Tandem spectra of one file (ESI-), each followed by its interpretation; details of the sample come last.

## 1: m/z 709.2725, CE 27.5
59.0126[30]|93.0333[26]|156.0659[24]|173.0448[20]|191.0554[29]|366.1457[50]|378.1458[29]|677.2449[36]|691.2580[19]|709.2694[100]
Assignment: No annotation.

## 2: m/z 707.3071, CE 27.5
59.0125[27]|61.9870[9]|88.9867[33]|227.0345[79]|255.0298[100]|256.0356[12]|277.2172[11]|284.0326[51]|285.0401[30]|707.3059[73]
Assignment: Tentative composition C39H47O12-.
Peak assignments: 707.3059 C39H47O12- precursor; 285.0401 C15H9O6-; 284.0326 C15H8O6-•; 277.2172 C18H29O2-; 227.0345 C13H7O4-
Chance of each structure for C39H48O12 [M-H]-: CCC=CCC=CCC=CCCCCCCCC(=O)OCC1OC(Oc2c(-c3ccc(O)cc3)oc3cc(O)cc(O)c3c2=O)C(O)C(O)C1O (in silico) 15%; other 85%

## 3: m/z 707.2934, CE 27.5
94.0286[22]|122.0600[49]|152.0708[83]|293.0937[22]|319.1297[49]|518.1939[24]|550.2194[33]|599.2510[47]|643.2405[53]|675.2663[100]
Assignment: C36H43N4O11-; most likely C36H44N4O11 as [M-H]-. No structure assigned.
Peak assignments: 675.2663 C35H39N4O10- loss of CH4O; 643.2405 C34H35N4O9- loss of C2H8O2; 550.2194 C29H32N3O8-; 518.1939 C28H28N3O7-; 319.1297 C16H19N2O5-; 293.0937 C17H13N2O3-; 152.0708 C6H8N4O-•; 122.0600 C5H6N4-•

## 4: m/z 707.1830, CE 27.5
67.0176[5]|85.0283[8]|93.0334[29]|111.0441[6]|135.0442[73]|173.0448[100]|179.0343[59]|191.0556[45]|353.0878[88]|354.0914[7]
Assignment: Tentative composition C32H35O18-. The call may need more than this one scan.
Peak assignments: 353.0878 C16H17O9-; 191.0556 C7H11O6-; 179.0343 C9H7O4-; 173.0448 C7H9O5-

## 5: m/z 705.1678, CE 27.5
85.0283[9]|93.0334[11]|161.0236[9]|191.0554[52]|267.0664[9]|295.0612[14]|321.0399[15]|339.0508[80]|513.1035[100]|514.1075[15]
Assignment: Tentative composition C32H33O18-.
Peak assignments: 513.1035 C25H21O12-; 339.0508 C18H11O7-; 295.0612 C17H11O5-; 267.0664 C16H11O4-; 191.0554 C7H11O6-

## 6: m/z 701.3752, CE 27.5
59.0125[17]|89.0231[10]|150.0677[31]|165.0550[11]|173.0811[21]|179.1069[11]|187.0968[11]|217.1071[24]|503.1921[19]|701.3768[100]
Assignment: Not annotated.

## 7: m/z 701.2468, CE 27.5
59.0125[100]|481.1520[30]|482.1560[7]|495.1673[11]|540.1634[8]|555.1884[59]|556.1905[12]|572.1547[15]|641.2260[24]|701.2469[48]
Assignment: Losses from the precursor: C2H4O2 to 641.2260. Candidate ion formulas, none certain: C33H38FN4O12- (score 0.54, explains 96%). Top candidate: [M-H]- of C33H39FN4O12. Assuming C33H38FN4O12-: fragment formulas: 641.2260 C31H34FN4O10-, 572.1547 C26H26N3O12-.

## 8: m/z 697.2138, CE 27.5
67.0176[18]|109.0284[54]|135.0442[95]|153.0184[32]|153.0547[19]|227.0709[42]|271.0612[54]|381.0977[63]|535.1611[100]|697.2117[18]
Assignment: Losses from the precursor: C6H10O5 to 535.1611. Candidate ion formulas, none certain: C36H33N4O11- (score 0.10, explains 97%).

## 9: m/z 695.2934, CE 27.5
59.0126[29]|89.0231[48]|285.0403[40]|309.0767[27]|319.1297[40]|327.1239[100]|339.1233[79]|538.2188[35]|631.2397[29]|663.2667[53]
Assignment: Candidate ion formulas, none certain: C35H43N4O11- (score 0.10, explains 95%).

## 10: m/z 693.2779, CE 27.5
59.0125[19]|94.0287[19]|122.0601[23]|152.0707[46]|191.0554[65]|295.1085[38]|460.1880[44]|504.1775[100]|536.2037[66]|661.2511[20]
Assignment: Candidate ion formulas, none certain: C35H41N4O11- (score 0.08, explains 92%).

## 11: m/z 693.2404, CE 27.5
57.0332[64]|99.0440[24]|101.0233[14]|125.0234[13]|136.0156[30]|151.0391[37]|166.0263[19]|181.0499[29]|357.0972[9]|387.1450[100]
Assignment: Small ions: 166.0263 C6H4N3O3-. Candidate ion formulas, none certain: C27H42N4O15P- (score 0.12, explains 98%).

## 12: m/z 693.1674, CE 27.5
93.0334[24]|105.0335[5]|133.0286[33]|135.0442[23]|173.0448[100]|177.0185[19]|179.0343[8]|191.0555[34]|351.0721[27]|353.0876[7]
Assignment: C31H33O18-; most likely C31H34O18 as [M-H]-. No structure assigned.

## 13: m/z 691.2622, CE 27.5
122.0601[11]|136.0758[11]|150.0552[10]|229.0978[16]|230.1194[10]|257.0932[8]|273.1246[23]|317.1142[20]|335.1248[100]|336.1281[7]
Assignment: Tentative composition C35H39N4O11-.
Peak assignments: 335.1248 C16H19N2O6-; 317.1142 C16H17N2O5-; 273.1246 C15H17N2O3-; 257.0932 C14H13N2O3-; 230.1194 C14H16NO2-; 229.0978 C13H13N2O2-; 150.0552 C6H6N4O-•; 136.0758 C6H8N4-•; 122.0601 C5H6N4-•

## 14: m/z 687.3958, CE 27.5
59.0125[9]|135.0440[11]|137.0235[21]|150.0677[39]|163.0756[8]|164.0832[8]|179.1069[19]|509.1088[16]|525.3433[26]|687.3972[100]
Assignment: Losses from the precursor: C6H10O5 to 525.3433.

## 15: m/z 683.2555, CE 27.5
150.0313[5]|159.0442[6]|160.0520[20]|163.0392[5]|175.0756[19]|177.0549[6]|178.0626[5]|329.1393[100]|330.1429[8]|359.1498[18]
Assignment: Losses from the precursor: C12H20O10 to 359.1498. Small ions: 150.0313 C6H4N3O2-.

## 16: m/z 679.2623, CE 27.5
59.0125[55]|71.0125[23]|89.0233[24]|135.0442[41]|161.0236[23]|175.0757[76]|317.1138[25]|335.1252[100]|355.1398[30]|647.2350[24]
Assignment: Candidate ion formulas, none certain: C34H39N4O11- (score 0.23, explains 96%).

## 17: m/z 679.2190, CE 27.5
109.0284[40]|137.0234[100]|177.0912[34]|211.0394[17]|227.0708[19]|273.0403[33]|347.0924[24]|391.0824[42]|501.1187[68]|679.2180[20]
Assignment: No confident match or formula.

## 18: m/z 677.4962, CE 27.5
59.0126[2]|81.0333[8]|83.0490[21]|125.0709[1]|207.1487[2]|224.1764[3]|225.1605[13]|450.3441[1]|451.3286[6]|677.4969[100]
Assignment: Tentative composition C36H65N6O6-.
Peak assignments: 677.4969 C36H65N6O6- precursor; 451.3286 C24H43N4O4-; 225.1605 C12H21N2O2-; 224.1764 C12H22N3O-; 81.0333 C3H3N3-•

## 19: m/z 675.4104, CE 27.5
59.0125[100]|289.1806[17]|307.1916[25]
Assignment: Tentative composition C38H59O10-.

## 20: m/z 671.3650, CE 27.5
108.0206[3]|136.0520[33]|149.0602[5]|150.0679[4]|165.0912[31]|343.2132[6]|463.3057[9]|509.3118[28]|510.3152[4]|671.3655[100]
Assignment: Losses from the precursor: C6H10O5 to 509.3118. Small ions: 108.0206 C4H2N3O-.

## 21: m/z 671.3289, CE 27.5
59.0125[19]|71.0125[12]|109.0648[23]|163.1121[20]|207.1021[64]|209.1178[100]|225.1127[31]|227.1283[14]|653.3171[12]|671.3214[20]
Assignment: C33H51O14-; most likely C33H52O14 as [M-H]-. No structure assigned.
Peak assignments: 671.3214 C33H51O14- precursor; 653.3171 C33H49O13- loss of H2O; 227.1283 C12H19O4-; 225.1127 C12H17O4-; 209.1178 C12H17O3-; 207.1021 C12H15O3-

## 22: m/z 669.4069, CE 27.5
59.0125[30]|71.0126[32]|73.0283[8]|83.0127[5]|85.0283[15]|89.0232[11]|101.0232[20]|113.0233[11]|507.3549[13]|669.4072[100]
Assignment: Losses from the precursor: C6H10O5 to 507.3549. Candidate ion formulas, none certain: C33H57N4O10- (score 0.10, explains 97%).

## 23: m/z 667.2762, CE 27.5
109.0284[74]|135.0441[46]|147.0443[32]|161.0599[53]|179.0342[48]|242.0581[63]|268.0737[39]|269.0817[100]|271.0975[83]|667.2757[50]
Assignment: Unassigned.

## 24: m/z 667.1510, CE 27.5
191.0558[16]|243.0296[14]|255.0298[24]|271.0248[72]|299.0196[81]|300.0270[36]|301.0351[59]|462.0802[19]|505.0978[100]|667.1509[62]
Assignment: C29H31O18-; most likely C29H32O18 as [M-H]-. No structure assigned. Likely class: Flavonoids.
Peak assignments: 667.1509 C29H31O18- precursor; 462.0802 C21H18O12-•; 301.0351 C15H9O7-; 243.0296 C13H7O5-; 191.0558 C7H11O6-

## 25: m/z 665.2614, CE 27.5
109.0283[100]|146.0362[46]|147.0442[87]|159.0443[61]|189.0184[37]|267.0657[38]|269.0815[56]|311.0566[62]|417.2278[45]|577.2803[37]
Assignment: Candidate ion formulas, none certain: C37H37N4O8- (score 0.10, explains 91%).

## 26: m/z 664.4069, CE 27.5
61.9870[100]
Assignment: Tentative composition C36H58NO10-.

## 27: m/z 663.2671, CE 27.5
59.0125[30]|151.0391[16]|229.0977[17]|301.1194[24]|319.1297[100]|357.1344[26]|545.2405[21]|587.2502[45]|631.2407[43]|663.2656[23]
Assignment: C34H39N4O10-; most likely C34H40N4O10 as [M-H]-. No structure assigned.
Peak assignments: 663.2656 C34H39N4O10- precursor; 631.2407 C33H35N4O9- loss of CH4O; 587.2502 C32H35N4O7- loss of C2H4O3; 357.1344 C20H21O6-; 319.1297 C16H19N2O5-; 301.1194 C16H17N2O4-; 229.0977 C13H13N2O2-; 151.0391 C6H5N3O2-•

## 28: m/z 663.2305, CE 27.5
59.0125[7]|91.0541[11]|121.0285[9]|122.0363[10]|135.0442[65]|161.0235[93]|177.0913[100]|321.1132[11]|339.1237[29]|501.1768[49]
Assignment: Small ions: 122.0363 C5H4N3O-. Candidate ion formulas, none certain: C33H35N4O11- (score 0.11, explains 87%).

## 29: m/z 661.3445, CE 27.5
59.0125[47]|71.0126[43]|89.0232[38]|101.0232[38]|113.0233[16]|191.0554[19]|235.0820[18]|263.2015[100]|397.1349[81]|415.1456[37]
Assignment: Ion formula C32H53O14-; adduct and structure open.

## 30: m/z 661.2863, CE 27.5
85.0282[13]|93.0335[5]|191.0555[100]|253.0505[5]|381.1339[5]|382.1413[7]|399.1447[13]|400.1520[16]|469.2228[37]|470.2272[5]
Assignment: Tentative composition C34H45O13-.
Peak assignments: 469.2228 C27H33O7-; 399.1447 C22H23O7-; 381.1339 C22H21O6-; 253.0505 C15H9O4-; 191.0555 C7H11O6-

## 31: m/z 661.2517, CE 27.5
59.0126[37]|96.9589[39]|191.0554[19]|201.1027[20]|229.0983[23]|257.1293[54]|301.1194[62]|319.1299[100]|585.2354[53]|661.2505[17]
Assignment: Tentative composition C34H37N4O10-.
Peak assignments: 661.2505 C34H37N4O10- precursor; 585.2354 C32H33N4O7- loss of C2H4O3; 319.1299 C16H19N2O5-; 301.1194 C16H17N2O4-; 257.1293 C15H17N2O2-; 229.0983 C13H13N2O2-; 201.1027 C12H13N2O-

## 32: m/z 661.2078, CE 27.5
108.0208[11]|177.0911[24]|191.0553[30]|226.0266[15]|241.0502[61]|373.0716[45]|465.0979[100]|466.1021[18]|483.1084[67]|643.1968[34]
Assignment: Tentative composition C39H33O10-.
Peak assignments: 643.1968 C39H31O9- loss of H2O; 483.1084 C28H19O8-; 465.0979 C28H17O7-; 373.0716 C22H13O6-; 241.0502 C14H9O4-

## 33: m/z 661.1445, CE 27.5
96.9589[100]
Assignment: Likely inorganic or metal-containing ion.

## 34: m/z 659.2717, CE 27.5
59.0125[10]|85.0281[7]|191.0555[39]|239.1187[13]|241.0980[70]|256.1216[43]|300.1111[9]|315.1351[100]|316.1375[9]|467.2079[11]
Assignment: Tentative composition C35H39N4O9-. Likely class: Tetrapyrroles and derivatives.
Peak assignments: 467.2079 C27H31O7-; 315.1351 C17H19N2O4-; 256.1216 C15H16N2O2-•; 241.0980 C14H13N2O2-; 239.1187 C15H15N2O-

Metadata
Organism listed for the study: Morus alba
MS platform: Q Exactive
Dataset: Reference metabolome of Morus alba, several tissues, redundant spectra removed
